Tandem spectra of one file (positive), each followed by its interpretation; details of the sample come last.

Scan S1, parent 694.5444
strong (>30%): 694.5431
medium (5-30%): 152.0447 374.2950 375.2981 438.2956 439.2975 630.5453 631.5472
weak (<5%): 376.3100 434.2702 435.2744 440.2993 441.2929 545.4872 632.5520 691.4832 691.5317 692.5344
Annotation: Reads as inorganic or metal-containing ion. This scan alone may not settle the call. tR 10.5 min.

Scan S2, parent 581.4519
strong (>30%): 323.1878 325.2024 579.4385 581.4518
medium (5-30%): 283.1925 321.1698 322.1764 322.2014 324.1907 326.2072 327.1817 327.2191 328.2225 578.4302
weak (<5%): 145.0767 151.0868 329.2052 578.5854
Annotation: Ranked ion formulas (unconfirmed): C33H61N2O6+ 0.14. tR 10.3 min.

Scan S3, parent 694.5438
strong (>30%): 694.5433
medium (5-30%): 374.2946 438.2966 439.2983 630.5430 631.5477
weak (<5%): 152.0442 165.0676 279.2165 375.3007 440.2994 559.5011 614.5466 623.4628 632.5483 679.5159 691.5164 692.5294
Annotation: Reads as inorganic or metal-containing ion. This scan alone may not settle the call. tR 10.7 min.

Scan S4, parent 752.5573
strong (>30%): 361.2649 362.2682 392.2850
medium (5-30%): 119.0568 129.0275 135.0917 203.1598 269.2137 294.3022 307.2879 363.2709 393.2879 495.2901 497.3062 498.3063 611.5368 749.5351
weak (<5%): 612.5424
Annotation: Mass differences fit C2H8NO4P to 611.5368. Ion formula probably C43H79NO7P+. This scan alone may not settle the call. tR 10.3 min.

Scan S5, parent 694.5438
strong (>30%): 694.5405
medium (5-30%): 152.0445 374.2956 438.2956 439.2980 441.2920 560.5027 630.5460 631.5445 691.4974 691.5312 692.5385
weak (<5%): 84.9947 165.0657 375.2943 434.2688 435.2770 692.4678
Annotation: Reads as inorganic or metal-containing ion. This scan alone may not settle the call. tR 10.6 min.

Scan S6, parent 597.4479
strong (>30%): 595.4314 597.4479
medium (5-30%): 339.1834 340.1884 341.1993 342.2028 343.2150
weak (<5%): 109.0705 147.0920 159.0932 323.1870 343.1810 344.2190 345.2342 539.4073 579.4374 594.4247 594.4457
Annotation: Ranked ion formulas (unconfirmed): C33H61N2O7+ 0.73. The first would be C33H60N2O7 as [M+H]+. Assuming C33H61N2O7+: fragment formulas: 579.4374 C33H59N2O6+, 539.4073 C30H55N2O6+. tR 9.7 min.

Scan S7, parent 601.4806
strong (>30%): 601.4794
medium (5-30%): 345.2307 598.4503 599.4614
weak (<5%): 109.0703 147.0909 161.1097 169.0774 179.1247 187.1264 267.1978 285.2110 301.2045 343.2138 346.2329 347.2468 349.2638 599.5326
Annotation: No confident match or formula. tR 10.7 min.

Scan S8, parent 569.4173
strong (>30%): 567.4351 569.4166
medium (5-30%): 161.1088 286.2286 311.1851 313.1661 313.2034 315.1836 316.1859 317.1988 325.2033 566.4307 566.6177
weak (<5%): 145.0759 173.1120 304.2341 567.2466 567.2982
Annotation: By mass alone: 145.0759 C9H9N2+. tR 10.3 min.

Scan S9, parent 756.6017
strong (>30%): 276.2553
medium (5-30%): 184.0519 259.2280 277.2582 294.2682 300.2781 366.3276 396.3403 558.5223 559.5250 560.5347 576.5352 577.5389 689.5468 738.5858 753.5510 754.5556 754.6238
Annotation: Mass differences fit C6H12O6 to 576.5352. Ion formula probably C43H82NO9+. This scan alone may not settle the call. tR 9.9 min.

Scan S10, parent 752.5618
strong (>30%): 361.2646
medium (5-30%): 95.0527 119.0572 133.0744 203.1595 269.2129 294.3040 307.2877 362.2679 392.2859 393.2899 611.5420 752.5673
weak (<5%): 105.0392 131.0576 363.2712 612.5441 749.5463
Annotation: Tentatively the lipid PE O-38:5 (C43H78NO7P, [M+H]+). This scan alone may not settle the call. tR 10.2 min.

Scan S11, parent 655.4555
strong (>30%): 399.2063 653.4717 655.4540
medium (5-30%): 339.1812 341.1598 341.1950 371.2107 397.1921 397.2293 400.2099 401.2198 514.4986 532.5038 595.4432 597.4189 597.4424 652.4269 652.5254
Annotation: Not annotated. tR 9.8 min.

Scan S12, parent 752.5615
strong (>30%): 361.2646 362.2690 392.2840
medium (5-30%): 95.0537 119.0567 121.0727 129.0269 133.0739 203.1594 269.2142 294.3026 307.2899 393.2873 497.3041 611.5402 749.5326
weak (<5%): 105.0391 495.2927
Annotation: Mass differences fit C2H8NO4P to 611.5402. Ion formula probably C43H79NO7P+. This scan alone may not settle the call. tR 10.3 min.

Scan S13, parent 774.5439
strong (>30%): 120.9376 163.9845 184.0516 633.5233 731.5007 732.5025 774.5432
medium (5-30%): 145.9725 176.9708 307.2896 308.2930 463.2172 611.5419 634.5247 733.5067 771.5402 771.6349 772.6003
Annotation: Mass differences fit C2H8NO4P to 633.5233. Tentatively the lipid PE O-38:5 (C43H78NO7P, [M+Na]+). Another ion of the same compound would help confirm this. tR 10.4 min.

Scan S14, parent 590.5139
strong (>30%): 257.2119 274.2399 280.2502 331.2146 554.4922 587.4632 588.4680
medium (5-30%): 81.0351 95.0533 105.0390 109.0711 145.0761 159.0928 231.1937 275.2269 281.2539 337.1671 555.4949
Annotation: Mass differences fit 2 H2O to 554.4922. By mass alone: 145.0761 C9H9N2+. tR 10.1 min.

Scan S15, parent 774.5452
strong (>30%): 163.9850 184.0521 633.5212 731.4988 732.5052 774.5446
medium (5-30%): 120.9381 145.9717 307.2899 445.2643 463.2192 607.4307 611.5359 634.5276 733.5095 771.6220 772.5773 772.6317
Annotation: Ion formula probably C43H78NNaO7P+. Another ion of the same compound would help confirm this. tR 10.3 min.

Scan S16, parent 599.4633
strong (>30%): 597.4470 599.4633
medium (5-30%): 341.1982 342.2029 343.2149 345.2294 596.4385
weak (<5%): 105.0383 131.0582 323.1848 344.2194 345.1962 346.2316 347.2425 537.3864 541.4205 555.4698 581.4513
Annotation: Ranked ion formulas (unconfirmed): C33H63N2O7+ 0.77. The first would be C33H62N2O7 as [M+H]+. tR 9.9 min.

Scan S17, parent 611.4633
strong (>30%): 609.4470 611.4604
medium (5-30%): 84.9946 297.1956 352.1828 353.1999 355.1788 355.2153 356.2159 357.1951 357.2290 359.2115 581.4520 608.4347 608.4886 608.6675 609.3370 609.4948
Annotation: Mass differences fit CH2O to 581.4520. tR 9.7 min.

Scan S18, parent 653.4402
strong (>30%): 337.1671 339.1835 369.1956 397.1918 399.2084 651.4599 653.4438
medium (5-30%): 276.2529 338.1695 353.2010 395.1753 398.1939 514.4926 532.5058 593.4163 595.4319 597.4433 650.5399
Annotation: Mass differences fit C2H4O2 to 593.4163. tR 9.7 min.

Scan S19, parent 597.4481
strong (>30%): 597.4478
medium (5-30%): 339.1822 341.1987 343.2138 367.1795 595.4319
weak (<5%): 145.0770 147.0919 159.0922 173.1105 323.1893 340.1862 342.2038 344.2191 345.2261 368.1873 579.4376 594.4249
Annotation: No annotation. tR 9.6 min.

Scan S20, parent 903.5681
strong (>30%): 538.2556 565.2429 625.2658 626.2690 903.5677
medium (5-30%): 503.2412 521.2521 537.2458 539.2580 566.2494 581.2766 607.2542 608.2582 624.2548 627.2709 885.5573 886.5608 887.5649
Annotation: Mass differences fit H2O to 885.5573. Tentatively C=Cc1c(C)c2cc3nc(c4c5nc(cc6[nH]c(cc1[nH]2)c(C)c6CC)C(C)=C5C(=O)OC4(O)C(=O)OC)C(CCC(=O)OCC=C(C)CCCC(C)CCCC(C)CCCC(C)C)C3C or a related isomer (C55H74N4O7, [M+H]+). This scan alone may not settle the call. tR 10.6 min.
Ranked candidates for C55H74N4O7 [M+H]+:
  C=Cc1c(C)c2cc3nc(c4c5nc(cc6[nH]c(cc1[nH]2)c(C)c6CC)C(C)=C5C(=O)OC4(O)C(=O)OC)C(CCC(=O)OCC=C(C)CCCC(C)CCCC(C)CCCC(C)C)C3C, p=0.56
  something else, p=0.44

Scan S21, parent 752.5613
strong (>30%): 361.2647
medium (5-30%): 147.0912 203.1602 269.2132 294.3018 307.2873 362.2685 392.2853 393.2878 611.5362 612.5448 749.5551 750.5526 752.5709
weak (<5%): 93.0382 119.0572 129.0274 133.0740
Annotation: Ion formula probably C43H79NO7P+. This scan alone may not settle the call. tR 10.2 min.

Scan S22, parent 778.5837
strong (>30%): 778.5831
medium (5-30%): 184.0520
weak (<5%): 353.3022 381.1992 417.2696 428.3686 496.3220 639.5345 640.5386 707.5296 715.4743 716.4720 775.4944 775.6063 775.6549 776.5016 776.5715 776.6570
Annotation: Ion formula probably C43H81NNaO9+. Another ion of the same compound would help confirm this. tR 9.9 min.

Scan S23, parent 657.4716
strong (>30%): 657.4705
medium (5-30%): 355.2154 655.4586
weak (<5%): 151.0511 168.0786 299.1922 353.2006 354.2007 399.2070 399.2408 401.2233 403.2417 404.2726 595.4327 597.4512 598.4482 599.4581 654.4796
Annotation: Ion formula probably C38H66NaO7+. This scan alone may not settle the call. tR 10.1 min.

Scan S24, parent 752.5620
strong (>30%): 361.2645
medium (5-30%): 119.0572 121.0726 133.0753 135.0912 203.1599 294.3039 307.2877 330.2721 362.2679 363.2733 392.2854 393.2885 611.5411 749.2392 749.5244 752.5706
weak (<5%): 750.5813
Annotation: Tentatively the lipid PE O-38:5 (C43H78NO7P, [M+H]+). This scan alone may not settle the call. tR 10.2 min.

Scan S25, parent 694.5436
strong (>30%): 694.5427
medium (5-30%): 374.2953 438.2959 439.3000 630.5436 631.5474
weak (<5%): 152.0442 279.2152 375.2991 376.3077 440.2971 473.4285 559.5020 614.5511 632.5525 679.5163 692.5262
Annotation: Reads as inorganic or metal-containing ion. This scan alone may not settle the call. tR 10.7 min.

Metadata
Species: Sarcophyton glaucum
MS platform: maXis
Preparation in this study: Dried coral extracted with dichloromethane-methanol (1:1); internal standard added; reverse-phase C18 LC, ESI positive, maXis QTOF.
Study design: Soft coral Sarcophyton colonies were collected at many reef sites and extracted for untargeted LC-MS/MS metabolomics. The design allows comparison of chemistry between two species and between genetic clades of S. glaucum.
This injection: latitude and longitude as deposited: 7.27 N, 134.53 E; genotype: clade F; material: soft coral tissue, dried; extract: dichloromethane-methanol (1:1); method: C18 reverse phase, ESI positive, maXis
Dataset: Sarcophyton coral samples from Palau
Tags: coral
Repository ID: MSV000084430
